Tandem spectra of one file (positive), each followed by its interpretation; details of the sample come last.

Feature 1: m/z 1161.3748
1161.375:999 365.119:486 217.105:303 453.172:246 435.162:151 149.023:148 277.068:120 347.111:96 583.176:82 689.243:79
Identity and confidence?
Ion C56H66NaO25+, likely [M+Na]+ of C56H66O25; structure open. This ion alone may not settle the call. Confidence 0.82. RT = 380 s.
Peak assignments: m/z 1161.375 C56H66NaO25+ (precursor); m/z 277.068 C12H14NaO6+; m/z 217.105 C8H18NaO5+; m/z 149.023 C8H5O3+

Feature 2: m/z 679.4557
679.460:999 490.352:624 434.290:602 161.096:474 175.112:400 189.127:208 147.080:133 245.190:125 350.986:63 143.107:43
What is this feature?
Ion formula probably C33H68NaO12+. Likely class: Organooxygen compounds. This ion alone may not settle the call. Confidence 0.84. RT = 381 s.
Peak assignments: m/z 679.460 C33H68NaO12+ (precursor); m/z 245.190 C17H25O+; m/z 189.127 C13H17O+; m/z 175.112 C12H15O+; m/z 161.096 C11H13O+; m/z 147.080 C10H11O+; m/z 143.107 C8H15O2+

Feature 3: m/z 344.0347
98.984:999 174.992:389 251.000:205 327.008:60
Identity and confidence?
Ion C9H22Cl3NO4P+, likely [M+NH4]+ of C9H18Cl3O4P; structure open. RT = 381 s

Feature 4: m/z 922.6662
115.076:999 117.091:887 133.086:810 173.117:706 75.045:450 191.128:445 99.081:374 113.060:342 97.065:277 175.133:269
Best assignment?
Ion formula probably C45H96NO17+. Confidence 0.58. RT = 383 s.
Peak assignments: m/z 191.128 C9H19O4+; m/z 175.133 C9H19O3+; m/z 173.117 C9H17O3+; m/z 133.086 C6H13O3+; m/z 117.091 C6H13O2+; m/z 115.076 C6H11O2+; m/z 113.060 C6H9O2+; m/z 99.081 C6H11O+; m/z 97.065 C6H9O+; m/z 75.045 C3H7O2+

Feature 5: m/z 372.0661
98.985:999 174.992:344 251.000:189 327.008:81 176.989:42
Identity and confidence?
Formula candidates: C9H20NNaO11P+ (89% of fragment height). RT = 384 s

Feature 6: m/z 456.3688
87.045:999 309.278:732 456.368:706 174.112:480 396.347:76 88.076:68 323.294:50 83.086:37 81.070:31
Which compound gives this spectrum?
Ion C26H50NO5+, likely [M+H]+ of C26H49NO5; structure open. Confidence 0.83. RT = 385 s.
Peak assignments: m/z 456.368 C26H50NO5+ (precursor); m/z 396.347 C24H46NO3+ loss of C2H4O2; m/z 323.294 C21H39O2+ loss of C5H11NO3; m/z 309.278 C20H37O2+ loss of C6H13NO3; m/z 174.112 C8H16NO3+; m/z 88.076 C4H10NO+; m/z 87.045 C4H7O2+
Possible structures for C26H49NO5 [M+H]+ (probability): CCCCCCCCC=CCCCCCCCC(=O)OCCN(CCO)CCOC(C)=O (in silico), p=22%; none of these, p=78%

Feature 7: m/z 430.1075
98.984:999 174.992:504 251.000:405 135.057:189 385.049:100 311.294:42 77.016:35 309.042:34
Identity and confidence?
Neutral losses: C2H7N to 385.049. Formula candidates: C12H26NNaO12P+ (95% of fragment height). RT = 386 s

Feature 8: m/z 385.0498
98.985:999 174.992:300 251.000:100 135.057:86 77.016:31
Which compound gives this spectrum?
Ion C12H25Cl3O5P+, likely [M+H]+ of C12H24Cl3O5P; structure open. RT = 387 s

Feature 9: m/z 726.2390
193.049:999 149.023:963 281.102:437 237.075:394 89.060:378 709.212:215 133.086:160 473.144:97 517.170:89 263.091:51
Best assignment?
Ion C36H40NO15+, likely [M+NH4]+ of C36H36O15; structure open. Confidence 0.84. RT = 388 s.
Peak assignments: m/z 709.212 C36H37O15+ loss of NH3; m/z 517.170 C26H29O11+; m/z 473.144 C24H25O10+; m/z 281.102 C14H17O6+; m/z 263.091 C14H15O5+; m/z 237.075 C12H13O5+; m/z 193.049 C10H9O4+; m/z 149.023 C8H5O3+; m/z 133.086 C6H13O3+; m/z 89.060 C4H9O2+
Possible structures for C36H36O15 [M+NH4]+ (probability): O=C1OCCOCCOC(=O)c2ccccc2C(=O)OCCOCCOC(=O)c2ccccc2C(=O)OCCOCCOC(=O)c2ccccc21 (in silico), p=9%; O=C1OCCOCCOCCOC(=O)c2ccccc2C(=O)OCCOC(=O)c2ccccc2C(=O)OCCOCCOC(=O)c2ccccc21 (in silico), p=4%; none of these, p=87%

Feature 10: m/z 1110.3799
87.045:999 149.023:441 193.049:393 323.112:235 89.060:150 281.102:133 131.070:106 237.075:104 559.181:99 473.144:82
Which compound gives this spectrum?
Ion formula probably C54H64NO24+. Confidence 0.70. RT = 388 s.
Peak assignments: m/z 473.144 C24H25O10+; m/z 323.112 C16H19O7+; m/z 281.102 C14H17O6+; m/z 237.075 C12H13O5+; m/z 193.049 C10H9O4+; m/z 149.023 C8H5O3+; m/z 131.070 C6H11O3+; m/z 89.060 C4H9O2+; m/z 87.045 C4H7O2+
Possible structures for C54H60O24 [M+NH4]+ (probability): CC(=O)OCCOCCOC(=O)c1ccccc1C(=O)OCCOCCOC(=O)c1ccccc1C(=O)OCCOCCOC(=O)c1ccccc1C(=O)OCCOCCOC(=O)c1ccccc1C(=O)OCCOCCO (in silico), p=16%; none of these, p=84%

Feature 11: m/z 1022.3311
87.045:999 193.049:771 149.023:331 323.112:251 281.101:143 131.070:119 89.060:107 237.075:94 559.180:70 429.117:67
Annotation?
Ion formula probably C50H56NO22+. Confidence 0.61. RT = 390 s.
Peak assignments: m/z 429.117 C22H21O9+; m/z 323.112 C16H19O7+; m/z 281.101 C14H17O6+; m/z 237.075 C12H13O5+; m/z 193.049 C10H9O4+; m/z 149.023 C8H5O3+; m/z 131.070 C6H11O3+; m/z 89.060 C4H9O2+; m/z 87.045 C4H7O2+
Possible structures for C50H52O22 [M+NH4]+ (probability): CC(=O)OCCOCCOC(=O)c1ccccc1C(=O)OCCOCCOC(=O)c1ccccc1C(=O)OCCOCCOC(=O)c1ccccc1C(=O)OCCOCCOC(=O)c1ccccc1C(=O)O (in silico), p=19%; none of these, p=81%

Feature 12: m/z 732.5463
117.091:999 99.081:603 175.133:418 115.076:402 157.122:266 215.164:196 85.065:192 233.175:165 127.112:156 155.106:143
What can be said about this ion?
[M+NH4]+ of C36H74O13; best candidate, uncertain: PPG (12), CC(O)COC(C)COC(C)COC(C)COC(C)COC(C)COC(C)COC(C)COC(C)COC(C)COC(C)COC(C)CO. Likely class: Organooxygen compounds. Confidence 0.53. RT = 390 s.
Peak assignments: m/z 233.175 C12H25O4+; m/z 215.164 C12H23O3+; m/z 175.133 C9H19O3+; m/z 157.122 C9H17O2+; m/z 155.106 C9H15O2+; m/z 127.112 C8H15O+; m/z 117.091 C6H13O2+; m/z 115.076 C6H11O2+; m/z 99.081 C6H11O+; m/z 85.065 C5H9O+
Possible structures for C36H74O13 [M+NH4]+ (probability): PPG (12), CC(O)COC(C)COC(C)COC(C)COC(C)COC(C)COC(C)COC(C)COC(C)COC(C)COC(C)COC(C)CO, p=53%; none of these, p=47%

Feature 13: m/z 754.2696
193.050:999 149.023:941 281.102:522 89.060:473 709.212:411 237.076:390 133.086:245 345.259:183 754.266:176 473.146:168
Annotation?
Neutral losses: C2H7N to 709.212. By mass alone: 89.060 C4H9O2+. Formula candidates: C38H44NO15+ (100% of fragment height). RT = 390 s

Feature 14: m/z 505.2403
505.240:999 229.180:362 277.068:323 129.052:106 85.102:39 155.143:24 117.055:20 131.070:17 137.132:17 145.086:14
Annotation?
Ion C25H38NaO9+, likely [M+Na]+ of C25H38O9; structure open. Confidence 0.76. RT = 390 s.
Peak assignments: m/z 505.240 C25H38NaO9+ (precursor); m/z 277.068 C12H14NaO6+; m/z 229.180 C13H25O3+; m/z 155.143 C10H19O+; m/z 137.132 C10H17+; m/z 131.070 C6H11O3+; m/z 129.052 C4H10NaO3+; m/z 117.055 C5H9O3+; m/z 85.102 C6H13+
Possible structures for C25H38O9 [M+Na]+ (probability): CCCCCCCCCC(=O)OCC(O)COC(=O)c1ccccc1C(=O)OCCOCCO (in silico), p=15%; none of these, p=85%

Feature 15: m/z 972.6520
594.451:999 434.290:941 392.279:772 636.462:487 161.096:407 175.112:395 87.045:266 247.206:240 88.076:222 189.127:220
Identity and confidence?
By mass alone: 88.076 C4H10NO+, 87.045 C4H7O2+. RT = 390 s

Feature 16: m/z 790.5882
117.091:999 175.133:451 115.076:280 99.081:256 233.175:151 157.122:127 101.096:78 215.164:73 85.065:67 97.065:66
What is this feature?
Likely CC(O)COC(C)COC(C)COC(C)COC(C)COC(C)COC(C)COC(C)COC(C)COC(C)COC(C)COC(C)COC(C)CO (C39H80O14, [M+NH4]+). Confidence 0.75. RT = 392 s.
Peak assignments: m/z 233.175 C12H25O4+; m/z 215.164 C12H23O3+; m/z 175.133 C9H19O3+; m/z 157.122 C9H17O2+; m/z 117.091 C6H13O2+; m/z 115.076 C6H11O2+; m/z 101.096 C6H13O+; m/z 99.081 C6H11O+; m/z 97.065 C6H9O+; m/z 85.065 C5H9O+
Possible structures for C39H80O14 [M+NH4]+ (probability): CC(O)COC(C)COC(C)COC(C)COC(C)COC(C)COC(C)COC(C)COC(C)COC(C)COC(C)COC(C)COC(C)CO, p=75%; none of these, p=25%

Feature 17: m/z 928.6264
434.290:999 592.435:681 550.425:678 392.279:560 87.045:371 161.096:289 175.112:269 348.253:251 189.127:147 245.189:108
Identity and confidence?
By mass alone: 87.045 C4H7O2+. RT = 392 s

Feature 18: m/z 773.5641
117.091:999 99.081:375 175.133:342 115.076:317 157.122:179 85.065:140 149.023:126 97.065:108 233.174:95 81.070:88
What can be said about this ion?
[M+H]+ of C39H80O14; best candidate, uncertain: CC(O)COC(C)COC(C)COC(C)COC(C)COC(C)COC(C)COC(C)COC(C)COC(C)COC(C)COC(C)COC(C)CO. Likely class: Organooxygen compounds. Confidence 0.60. RT = 393 s.
Peak assignments: m/z 233.174 C12H25O4+; m/z 175.133 C9H19O3+; m/z 157.122 C9H17O2+; m/z 149.023 C8H5O3+; m/z 117.091 C6H13O2+; m/z 115.076 C6H11O2+; m/z 99.081 C6H11O+; m/z 97.065 C6H9O+; m/z 85.065 C5H9O+; m/z 81.070 C6H9+
Possible structures for C39H80O14 [M+H]+ (probability): CC(O)COC(C)COC(C)COC(C)COC(C)COC(C)COC(C)COC(C)COC(C)COC(C)COC(C)COC(C)COC(C)CO, p=60%; none of these, p=40%

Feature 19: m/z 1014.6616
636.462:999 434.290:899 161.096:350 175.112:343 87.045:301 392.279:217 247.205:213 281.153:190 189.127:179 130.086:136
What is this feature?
By mass alone: 87.045 C4H7O2+. RT = 394 s

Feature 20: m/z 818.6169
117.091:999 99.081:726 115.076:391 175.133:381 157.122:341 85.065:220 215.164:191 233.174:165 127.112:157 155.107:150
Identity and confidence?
Ion formula probably C41H88NO14+. Confidence 0.59. RT = 394 s.
Peak assignments: m/z 233.174 C12H25O4+; m/z 215.164 C12H23O3+; m/z 175.133 C9H19O3+; m/z 157.122 C9H17O2+; m/z 155.107 C9H15O2+; m/z 127.112 C8H15O+; m/z 117.091 C6H13O2+; m/z 115.076 C6H11O2+; m/z 99.081 C6H11O+; m/z 85.065 C5H9O+

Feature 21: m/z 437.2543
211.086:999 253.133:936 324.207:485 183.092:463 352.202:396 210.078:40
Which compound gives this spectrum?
Ion formula probably C25H33N4O3+. Confidence 0.51. RT = 395 s.
Peak assignments: m/z 352.202 C21H26N3O2+ loss of C4H7NO; m/z 324.207 C20H26N3O+ loss of C5H7NO2; m/z 253.133 C16H17N2O+ loss of C9H16N2O2; m/z 211.086 C13H11N2O+; m/z 183.092 C12H11N2+

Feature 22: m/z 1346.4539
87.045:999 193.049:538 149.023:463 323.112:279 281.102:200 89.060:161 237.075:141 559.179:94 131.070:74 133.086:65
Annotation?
By mass alone: 89.060 C4H9O2+, 87.045 C4H7O2+. RT = 395 s

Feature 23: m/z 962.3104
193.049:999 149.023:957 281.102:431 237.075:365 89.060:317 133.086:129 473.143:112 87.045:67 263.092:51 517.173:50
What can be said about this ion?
By mass alone: 89.060 C4H9O2+, 87.045 C4H7O2+. RT = 398 s

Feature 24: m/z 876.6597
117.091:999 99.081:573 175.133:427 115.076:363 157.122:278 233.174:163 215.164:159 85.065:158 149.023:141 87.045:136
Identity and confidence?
Ion C44H94NO15+, likely [M+NH4]+ of C44H90O15; structure open. Confidence 0.82. RT = 399 s.
Peak assignments: m/z 233.174 C12H25O4+; m/z 215.164 C12H23O3+; m/z 175.133 C9H19O3+; m/z 157.122 C9H17O2+; m/z 149.023 C8H5O3+; m/z 117.091 C6H13O2+; m/z 115.076 C6H11O2+; m/z 99.081 C6H11O+; m/z 87.045 C4H7O2+; m/z 85.065 C5H9O+

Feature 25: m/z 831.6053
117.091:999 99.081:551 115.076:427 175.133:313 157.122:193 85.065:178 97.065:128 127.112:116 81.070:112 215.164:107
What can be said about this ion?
Likely CC(O)COC(C)COC(C)COC(C)COC(C)COC(C)COC(C)COC(C)COC(C)COC(C)COC(C)COC(C)COC(C)COC(C)CO (C42H86O15, [M+H]+). Likely class: Organooxygen compounds. Confidence 0.71. RT = 400 s.
Peak assignments: m/z 215.164 C12H23O3+; m/z 175.133 C9H19O3+; m/z 157.122 C9H17O2+; m/z 127.112 C8H15O+; m/z 117.091 C6H13O2+; m/z 115.076 C6H11O2+; m/z 99.081 C6H11O+; m/z 97.065 C6H9O+; m/z 85.065 C5H9O+; m/z 81.070 C6H9+
Possible structures for C42H86O15 [M+H]+ (probability): CC(O)COC(C)COC(C)COC(C)COC(C)COC(C)COC(C)COC(C)COC(C)COC(C)COC(C)COC(C)COC(C)COC(C)CO, p=71%; OCCCOCCCOCCCOCCCOCCCOCCCOCCCOCCCOCCCOCCCOCCCOCCCOCCCOCCCO, p=3%; none of these, p=26%

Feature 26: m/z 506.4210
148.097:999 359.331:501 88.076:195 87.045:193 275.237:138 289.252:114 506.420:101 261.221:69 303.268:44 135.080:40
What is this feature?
Formula candidates: C31H56NO4+ (100% of fragment height). Under C31H56NO4+: fragments: 359.331 C25H43O+, 303.268 C21H35O+, 289.252 C20H33O+, 275.237 C19H31O+, 261.221 C18H29O+, 148.097 C6H14NO3+, 135.080 C9H11O+, 88.076 C4H10NO+, 87.045 C4H7O2+. RT = 400 s

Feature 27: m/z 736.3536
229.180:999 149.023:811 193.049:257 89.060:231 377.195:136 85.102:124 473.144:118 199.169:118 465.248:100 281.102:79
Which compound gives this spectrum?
Ion C37H54NO14+, likely [M+NH4]+ of C37H50O14; structure open. This ion alone may not settle the call. Confidence 0.82. RT = 400 s.
Peak assignments: m/z 473.144 C24H25O10+; m/z 465.248 C25H37O8+; m/z 377.195 C21H29O6+; m/z 281.102 C14H17O6+; m/z 229.180 C13H25O3+; m/z 199.169 C12H23O2+; m/z 193.049 C10H9O4+; m/z 149.023 C8H5O3+; m/z 89.060 C4H9O2+; m/z 85.102 C6H13+

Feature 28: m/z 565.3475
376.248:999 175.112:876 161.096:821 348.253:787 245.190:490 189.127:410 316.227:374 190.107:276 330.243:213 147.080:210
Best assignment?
Formula candidates: C30H49N2O8+ (100% of fragment height). RT = 402 s

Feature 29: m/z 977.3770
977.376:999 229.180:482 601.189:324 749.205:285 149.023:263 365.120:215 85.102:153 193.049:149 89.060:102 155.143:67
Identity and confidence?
Ion C49H62NaO19+, likely [M+Na]+ of C49H62O19; structure open. This ion alone may not settle the call. Confidence 0.71. RT = 404 s.
Peak assignments: m/z 977.376 C49H62NaO19+ (precursor); m/z 365.120 C16H22NaO8+; m/z 229.180 C13H25O3+; m/z 193.049 C10H9O4+; m/z 155.143 C10H19O+; m/z 149.023 C8H5O3+; m/z 89.060 C4H9O2+; m/z 85.102 C6H13+

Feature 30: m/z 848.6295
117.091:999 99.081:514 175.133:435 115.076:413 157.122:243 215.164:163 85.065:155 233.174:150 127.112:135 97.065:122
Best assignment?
[M+NH4]+ of C42H86O15; best candidate, uncertain: CC(O)COC(C)COC(C)COC(C)COC(C)COC(C)COC(C)COC(C)COC(C)COC(C)COC(C)COC(C)COC(C)COC(C)CO. Confidence 0.54. RT = 404 s.
Peak assignments: m/z 233.174 C12H25O4+; m/z 215.164 C12H23O3+; m/z 175.133 C9H19O3+; m/z 157.122 C9H17O2+; m/z 127.112 C8H15O+; m/z 117.091 C6H13O2+; m/z 115.076 C6H11O2+; m/z 99.081 C6H11O+; m/z 97.065 C6H9O+; m/z 85.065 C5H9O+
Possible structures for C42H86O15 [M+NH4]+ (probability): CC(O)COC(C)COC(C)COC(C)COC(C)COC(C)COC(C)COC(C)COC(C)COC(C)COC(C)COC(C)COC(C)COC(C)CO, p=54%; OCCCOCCCOCCCOCCCOCCCOCCCOCCCOCCCOCCCOCCCOCCCOCCCOCCCOCCCO, p=8%; none of these, p=38%

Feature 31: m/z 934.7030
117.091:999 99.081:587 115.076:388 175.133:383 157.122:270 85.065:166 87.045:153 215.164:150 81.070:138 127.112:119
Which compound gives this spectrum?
Ion formula probably C47H100NO16+. Confidence 0.59. RT = 406 s.
Peak assignments: m/z 215.164 C12H23O3+; m/z 175.133 C9H19O3+; m/z 157.122 C9H17O2+; m/z 127.112 C8H15O+; m/z 117.091 C6H13O2+; m/z 115.076 C6H11O2+; m/z 99.081 C6H11O+; m/z 87.045 C4H7O2+; m/z 85.065 C5H9O+; m/z 81.070 C6H9+

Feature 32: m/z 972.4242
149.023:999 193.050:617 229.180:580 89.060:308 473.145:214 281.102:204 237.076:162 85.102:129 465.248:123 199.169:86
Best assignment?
Ion C49H66NO19+, likely [M+NH4]+ of C49H62O19; structure open. Confidence 0.76. RT = 406 s.
Peak assignments: m/z 473.145 C24H25O10+; m/z 465.248 C25H37O8+; m/z 281.102 C14H17O6+; m/z 237.076 C12H13O5+; m/z 229.180 C13H25O3+; m/z 199.169 C12H23O2+; m/z 193.050 C10H9O4+; m/z 149.023 C8H5O3+; m/z 89.060 C4H9O2+; m/z 85.102 C6H13+

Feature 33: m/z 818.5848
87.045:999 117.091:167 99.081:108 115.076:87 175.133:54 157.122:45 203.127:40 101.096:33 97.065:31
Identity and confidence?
By mass alone: 99.081 C6H11O+, 87.045 C4H7O2+. RT = 407 s

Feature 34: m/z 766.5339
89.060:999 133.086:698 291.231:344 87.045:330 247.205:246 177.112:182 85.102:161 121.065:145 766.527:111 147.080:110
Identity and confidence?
Tentatively CCCCCCCCCc1ccc(OCCOCCOCCOCCOCCOCCOCCOCCOCCOCCOCCOCCO)cc1 or a related isomer (C39H72O13, [M+NH4]+). Confidence 0.52. RT = 407 s.
Peak assignments: m/z 766.527 C39H76NO13+ (precursor); m/z 291.231 C19H31O2+; m/z 247.205 C17H27O+; m/z 177.112 C8H17O4+; m/z 147.080 C10H11O+; m/z 133.086 C6H13O3+; m/z 121.065 C8H9O+; m/z 89.060 C4H9O2+; m/z 87.045 C4H7O2+; m/z 85.102 C6H13+
Possible structures for C39H72O13 [M+NH4]+ (probability): CCCCCCCCCc1ccc(OCCOCCOCCOCCOCCOCCOCCOCCOCCOCCOCCOCCO)cc1, p=33%; CCCCCCC(C)(C)c1ccc(OCCOCCOCCOCCOCCOCCOCCOCCOCCOCCOCCOCCO)cc1, p=4%; none of these, p=63%

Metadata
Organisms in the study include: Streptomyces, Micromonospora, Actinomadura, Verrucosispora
MS platform: Q Exactive
Method: Q Exactive, C18, positive mode
Medium: medium A1
Time: 7 days
Strain: PTE-015
Material: bacterial culture crude extract
Extract: ethyl acetate
Project: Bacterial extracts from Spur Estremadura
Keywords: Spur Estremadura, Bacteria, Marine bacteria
